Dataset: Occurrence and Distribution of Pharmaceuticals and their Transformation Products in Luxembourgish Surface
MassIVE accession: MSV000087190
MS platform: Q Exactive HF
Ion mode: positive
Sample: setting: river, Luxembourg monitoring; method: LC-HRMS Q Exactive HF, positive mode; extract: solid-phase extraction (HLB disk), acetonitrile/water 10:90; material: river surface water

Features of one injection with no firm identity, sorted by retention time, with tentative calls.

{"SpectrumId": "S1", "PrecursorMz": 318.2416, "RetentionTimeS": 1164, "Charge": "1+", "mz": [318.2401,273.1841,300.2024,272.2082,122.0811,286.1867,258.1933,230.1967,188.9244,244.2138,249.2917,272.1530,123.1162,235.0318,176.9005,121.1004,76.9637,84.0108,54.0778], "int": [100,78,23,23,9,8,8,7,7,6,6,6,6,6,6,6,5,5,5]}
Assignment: Best ion formula, uncertain: C20H32NO2+. (p = 0.79).
Annotated peaks: 121.1004 C9H13+ (loss of C11H19NO2); 123.1162 C9H15+ (loss of C11H17NO2); 273.1841 C18H25O2+ (loss of C2H7N); 318.2401 C20H32NO2+ precursor

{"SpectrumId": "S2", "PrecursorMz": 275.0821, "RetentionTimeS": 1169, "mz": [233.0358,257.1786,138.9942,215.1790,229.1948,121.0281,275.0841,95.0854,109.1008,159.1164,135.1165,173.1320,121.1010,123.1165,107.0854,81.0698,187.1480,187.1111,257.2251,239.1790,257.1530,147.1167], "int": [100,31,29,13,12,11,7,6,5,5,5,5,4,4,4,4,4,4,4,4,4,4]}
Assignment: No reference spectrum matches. No formula scored well. Losses from the precursor: C3H6 to 233.0358. By mass alone: 109.1008 C8H13+, 95.0854 C7H11+.

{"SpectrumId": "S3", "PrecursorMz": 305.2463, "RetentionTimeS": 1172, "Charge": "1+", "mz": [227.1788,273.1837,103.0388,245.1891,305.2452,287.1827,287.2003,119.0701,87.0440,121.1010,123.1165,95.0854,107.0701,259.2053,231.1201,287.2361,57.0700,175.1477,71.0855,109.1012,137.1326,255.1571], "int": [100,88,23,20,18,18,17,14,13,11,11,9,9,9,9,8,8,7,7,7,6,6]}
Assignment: The ion is C20H33O2+.

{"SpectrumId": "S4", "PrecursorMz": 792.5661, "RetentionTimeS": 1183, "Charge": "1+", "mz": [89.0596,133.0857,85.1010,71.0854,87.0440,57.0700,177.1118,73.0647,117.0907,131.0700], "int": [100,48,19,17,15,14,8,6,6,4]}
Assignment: [M+NH4]+ of C38H78O15; probably CCCCCCCCCCOCCOCCOCCOCCOCCOCCOCCOCCOCCOCCOCCOCCOCCOCCO or a near isomer. (p = 0.71).
Possible structures for C38H78O15 [M+NH4]+ (probability): CCCCCCCCCCOCCOCCOCCOCCOCCOCCOCCOCCOCCOCCOCCOCCOCCOCCO: 71%; not listed: 29%
Annotated peaks: 57.0700 C4H9+; 71.0854 C5H11+; 73.0647 C4H9O+; 85.1010 C6H13+; 87.0440 C4H7O2+; 89.0596 C4H9O2+; 117.0907 C6H13O2+; 133.0857 C6H13O3+; 177.1118 C8H17O4+

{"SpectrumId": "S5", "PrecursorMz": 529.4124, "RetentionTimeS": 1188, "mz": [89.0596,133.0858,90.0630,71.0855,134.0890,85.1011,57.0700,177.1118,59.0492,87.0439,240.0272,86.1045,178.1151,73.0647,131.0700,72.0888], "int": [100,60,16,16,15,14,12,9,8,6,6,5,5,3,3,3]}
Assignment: C26H58NO9+; most likely C26H54O9 as [M+NH4]+. No structure assigned. What was isolated is the M+1 isotope of that ion. (p = 0.74)

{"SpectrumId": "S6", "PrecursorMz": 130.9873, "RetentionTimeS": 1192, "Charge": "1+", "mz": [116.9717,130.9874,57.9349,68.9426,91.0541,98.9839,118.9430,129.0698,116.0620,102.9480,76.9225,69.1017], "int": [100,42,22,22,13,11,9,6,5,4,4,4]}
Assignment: Likely inorganic or metal-containing ion. (p = 0.80)

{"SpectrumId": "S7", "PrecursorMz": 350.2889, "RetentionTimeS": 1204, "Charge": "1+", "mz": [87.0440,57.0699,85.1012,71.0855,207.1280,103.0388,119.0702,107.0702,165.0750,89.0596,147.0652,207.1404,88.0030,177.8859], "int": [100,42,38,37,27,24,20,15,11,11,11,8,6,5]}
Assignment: Best ion formula, uncertain: C18H40NO5+. (p = 0.79).
Possible structures for C18H36O5 [M+NH4]+ (probability): 2-[2-(2-hydroxyethoxy)ethoxy]ethyl dodecanoate, CCCCCCCCCCCC(=O)OCCOCCOCCO: 6%; 4-[2-(2-decoxyethoxy)ethoxy]butanoic acid, CCCCCCCCCCOCCOCCOCCCC(=O)O: 3%; 2-[2-(2-decoxyethoxy)ethoxy]ethyl acetate, CCCCCCCCCCOCCOCCOCCOC(C)=O (in silico): 3%; not listed: 88%
Annotated peaks: 57.0699 C4H9+; 71.0855 C5H11+; 85.1012 C6H13+; 87.0440 C4H7O2+; 103.0388 C4H7O3+; 107.0702 C4H11O3+; 119.0702 C5H11O3+; 147.0652 C6H11O4+; 165.0750 C6H13O5+ (loss of C12H27N)

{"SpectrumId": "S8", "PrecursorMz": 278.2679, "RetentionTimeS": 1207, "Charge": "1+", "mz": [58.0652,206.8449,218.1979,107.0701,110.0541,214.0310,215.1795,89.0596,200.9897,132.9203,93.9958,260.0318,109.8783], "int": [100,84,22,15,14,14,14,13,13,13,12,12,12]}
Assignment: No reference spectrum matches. No formula scored well. By mass alone: 107.0701 C4H11O3+, 58.0652 C3H8N+.

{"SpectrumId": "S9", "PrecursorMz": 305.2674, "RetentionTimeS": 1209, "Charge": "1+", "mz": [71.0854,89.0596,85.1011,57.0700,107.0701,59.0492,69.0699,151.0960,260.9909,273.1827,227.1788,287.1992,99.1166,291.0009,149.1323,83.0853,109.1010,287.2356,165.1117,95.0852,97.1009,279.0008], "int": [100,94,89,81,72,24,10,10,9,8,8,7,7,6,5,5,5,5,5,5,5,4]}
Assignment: Tentatively 2-[2-(2-undecoxyethoxy)ethoxy]ethanol, CCCCCCCCCCCOCCOCCOCCO or a related isomer (C17H36O4, [M+H]+). Class: Organooxygen compounds. (p = 0.50).
Possible structures for C17H36O4 [M+H]+ (probability): 2-[2-(2-undecoxyethoxy)ethoxy]ethanol, CCCCCCCCCCCOCCOCCOCCO: 30%; 2-[2-[2-(8-methyldecoxy)ethoxy]ethoxy]ethanol, CCC(C)CCCCCCCOCCOCCOCCO: 3%; not listed: 67%
Annotated peaks: 57.0700 C4H9+; 59.0492 C3H7O+; 69.0699 C5H9+; 71.0854 C5H11+; 83.0853 C6H11+; 85.1011 C6H13+; 95.0852 C7H11+; 97.1009 C7H13+; 99.1166 C7H15+; 107.0701 C4H11O3+ (loss of C13H26O); 109.1010 C8H13+ (loss of C9H24O4); 149.1323 C11H17+ (loss of C6H20O4); 151.0960 C6H15O4+ (loss of C11H22); 165.1117 C7H17O4+ (loss of C10H20)

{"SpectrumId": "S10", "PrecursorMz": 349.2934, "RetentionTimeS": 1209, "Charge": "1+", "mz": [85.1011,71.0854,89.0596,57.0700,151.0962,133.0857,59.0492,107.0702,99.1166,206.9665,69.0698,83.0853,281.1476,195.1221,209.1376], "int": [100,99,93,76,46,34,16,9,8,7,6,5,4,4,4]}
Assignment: Tentatively 2-[2-[2-(2-undecoxyethoxy)ethoxy]ethoxy]ethanol, CCCCCCCCCCCOCCOCCOCCOCCO or a related isomer (C19H40O5, [M+H]+). Class: Organooxygen compounds. (p = 0.70).
Possible structures for C19H40O5 [M+H]+ (probability): 2-[2-[2-(2-undecoxyethoxy)ethoxy]ethoxy]ethanol, CCCCCCCCCCCOCCOCCOCCOCCO: 70%; not listed: 30%
Annotated peaks: 57.0700 C4H9+; 59.0492 C3H7O+; 69.0698 C5H9+; 71.0854 C5H11+; 83.0853 C6H11+; 85.1011 C6H13+; 99.1166 C7H15+; 107.0702 C4H11O3+; 151.0962 C6H15O4+ (loss of C13H26O); 195.1221 C8H19O5+ (loss of C11H22)

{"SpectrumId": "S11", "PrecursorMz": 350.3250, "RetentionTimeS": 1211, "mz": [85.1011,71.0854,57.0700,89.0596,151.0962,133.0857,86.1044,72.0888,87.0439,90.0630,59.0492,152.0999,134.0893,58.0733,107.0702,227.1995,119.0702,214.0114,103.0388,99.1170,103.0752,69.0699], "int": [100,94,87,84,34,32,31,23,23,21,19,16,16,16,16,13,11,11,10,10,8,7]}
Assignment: Tentatively 2-[2-(2-tridecoxyethoxy)ethoxy]ethanol, CCCCCCCCCCCCCOCCOCCOCCO or a related isomer (C19H40O4, [M+NH4]+). Class: Organooxygen compounds. (p = 0.55).
Possible structures for C19H40O4 [M+NH4]+ (probability): 2-[2-(2-tridecoxyethoxy)ethoxy]ethanol, CCCCCCCCCCCCCOCCOCCOCCO: 55%; 2-[2-[2-(11-methyldodecoxy)ethoxy]ethoxy]ethanol, CC(C)CCCCCCCCCCOCCOCCOCCO: 7%; not listed: 38%
Annotated peaks: 57.0700 C4H9+; 59.0492 C3H7O+; 69.0699 C5H9+; 71.0854 C5H11+; 85.1011 C6H13+; 87.0439 C4H7O2+; 99.1170 C7H15+; 103.0388 C4H7O3+; 103.0752 C5H11O2+; 107.0702 C4H11O3+; 119.0702 C5H11O3+; 151.0962 C6H15O4+ (loss of C13H29N)

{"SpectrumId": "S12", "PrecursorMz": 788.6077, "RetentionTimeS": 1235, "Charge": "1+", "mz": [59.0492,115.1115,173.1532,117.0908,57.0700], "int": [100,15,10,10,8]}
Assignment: C40H86NO13+; most likely C40H82O13 as [M+NH4]+. No structure assigned. Class: Organooxygen compounds. (p = 0.88).
Possible structures for C40H82O13 [M+NH4]+ (probability): CCCCOCC(C)OCC(C)OCC(C)OCC(C)OCC(C)OCC(C)OCC(C)OCC(C)OCC(C)OCC(C)OCC(C)OCC(C)O: 40%; CCCCOC(C)COC(C)COC(C)COC(C)COC(C)COC(C)COC(C)COC(C)COC(C)COC(C)COC(C)COC(C)CO: 26%; not listed: 34%
Annotated peaks: 57.0700 C4H9+; 59.0492 C3H7O+; 115.1115 C7H15O+; 117.0908 C6H13O2+; 173.1532 C10H21O2+

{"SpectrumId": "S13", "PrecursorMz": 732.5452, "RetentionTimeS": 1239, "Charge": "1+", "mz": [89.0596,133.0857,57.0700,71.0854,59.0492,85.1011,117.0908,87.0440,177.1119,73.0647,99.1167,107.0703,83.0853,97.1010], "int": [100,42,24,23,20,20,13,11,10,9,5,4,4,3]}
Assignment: C36H78NO13+; most likely C36H74O13 as [M+NH4]+. No structure assigned. Class: Organooxygen compounds. (p = 0.90).
Possible structures for C36H74O13 [M+NH4]+ (probability): CCCCCCCCCCCCOCCOCCOCCOCCOCCOCCOCCOCCOCCOCCOCCOCCO: 46%; not listed: 54%
Annotated peaks: 57.0700 C4H9+; 59.0492 C3H7O+; 71.0854 C5H11+; 73.0647 C4H9O+; 85.1011 C6H13+; 87.0440 C4H7O2+; 89.0596 C4H9O2+; 99.1167 C7H15+; 107.0703 C4H11O3+; 117.0908 C6H13O2+; 133.0857 C6H13O3+; 177.1119 C8H17O4+

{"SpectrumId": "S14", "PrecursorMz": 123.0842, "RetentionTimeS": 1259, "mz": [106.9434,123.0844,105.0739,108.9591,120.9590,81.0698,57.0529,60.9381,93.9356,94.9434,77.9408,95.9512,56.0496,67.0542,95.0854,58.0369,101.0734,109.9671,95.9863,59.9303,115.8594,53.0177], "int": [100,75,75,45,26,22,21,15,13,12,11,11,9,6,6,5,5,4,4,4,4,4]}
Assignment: Likely inorganic or metal-containing ion. This scan alone may not settle the call. (p = 0.78)

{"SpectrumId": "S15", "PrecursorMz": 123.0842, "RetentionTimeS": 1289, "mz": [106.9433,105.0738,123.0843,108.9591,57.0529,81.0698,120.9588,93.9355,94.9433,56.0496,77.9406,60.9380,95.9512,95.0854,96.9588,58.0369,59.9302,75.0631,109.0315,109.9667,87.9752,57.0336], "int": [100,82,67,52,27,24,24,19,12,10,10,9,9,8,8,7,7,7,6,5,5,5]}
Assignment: Likely inorganic or metal-containing ion. This scan alone may not settle the call. (p = 0.78)

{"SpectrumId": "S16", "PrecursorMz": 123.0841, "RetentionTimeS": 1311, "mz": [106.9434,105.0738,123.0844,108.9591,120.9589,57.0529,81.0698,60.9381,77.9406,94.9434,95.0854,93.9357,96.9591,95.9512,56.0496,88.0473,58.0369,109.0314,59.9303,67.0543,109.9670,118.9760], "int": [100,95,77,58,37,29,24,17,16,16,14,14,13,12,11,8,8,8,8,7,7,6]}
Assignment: Likely inorganic or metal-containing ion. This scan alone may not settle the call. (p = 0.78)

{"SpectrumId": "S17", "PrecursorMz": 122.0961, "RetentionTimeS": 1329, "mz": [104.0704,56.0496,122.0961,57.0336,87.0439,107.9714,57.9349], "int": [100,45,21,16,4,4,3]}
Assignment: The ion is C8H12N+.

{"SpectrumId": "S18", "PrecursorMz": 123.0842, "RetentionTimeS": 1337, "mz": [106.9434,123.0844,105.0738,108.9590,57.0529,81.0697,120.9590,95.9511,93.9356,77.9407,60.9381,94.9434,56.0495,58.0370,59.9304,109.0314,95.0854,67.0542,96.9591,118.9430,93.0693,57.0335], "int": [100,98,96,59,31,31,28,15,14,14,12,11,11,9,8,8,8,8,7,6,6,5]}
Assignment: Likely inorganic or metal-containing ion. This scan alone may not settle the call. (p = 0.78)

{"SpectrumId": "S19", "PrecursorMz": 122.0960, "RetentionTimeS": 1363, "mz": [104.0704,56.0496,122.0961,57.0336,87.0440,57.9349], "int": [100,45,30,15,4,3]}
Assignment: The ion is C8H12N+.

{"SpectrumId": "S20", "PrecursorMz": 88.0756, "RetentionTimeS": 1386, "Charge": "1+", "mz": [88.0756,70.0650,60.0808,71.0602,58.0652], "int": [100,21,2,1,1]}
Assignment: C4H10NO+; most likely C4H9NO as [M+H]+. No structure assigned. (p = 0.79).
Possible structures for C4H9NO [M+H]+ (probability): 2-methylazetidin-2-ol, CC1(O)CCN1: 4%; 3-aminobut-3-en-2-ol, C=C(N)C(C)O: 4%; 1-imino-2-methylpropan-2-ol, CC(C)(O)C=N: 3%; not listed: 89%
Annotated peaks: 58.0652 C3H8N+ (loss of CH2O); 60.0808 C3H10N+ (loss of CO); 70.0650 C4H8N+ (loss of H2O); 88.0756 C4H10NO+ precursor

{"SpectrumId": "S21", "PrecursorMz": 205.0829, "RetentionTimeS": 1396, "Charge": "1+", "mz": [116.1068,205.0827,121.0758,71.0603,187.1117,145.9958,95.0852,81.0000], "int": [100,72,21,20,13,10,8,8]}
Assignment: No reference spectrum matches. No formula scored well. By mass alone: 95.0852 C7H11+, 71.0603 C3H7N2+.

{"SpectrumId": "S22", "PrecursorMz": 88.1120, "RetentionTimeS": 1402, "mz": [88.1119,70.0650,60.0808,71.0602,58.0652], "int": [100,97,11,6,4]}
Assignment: C5H14N+; most likely C5H13N as [M+H]+. No structure assigned.
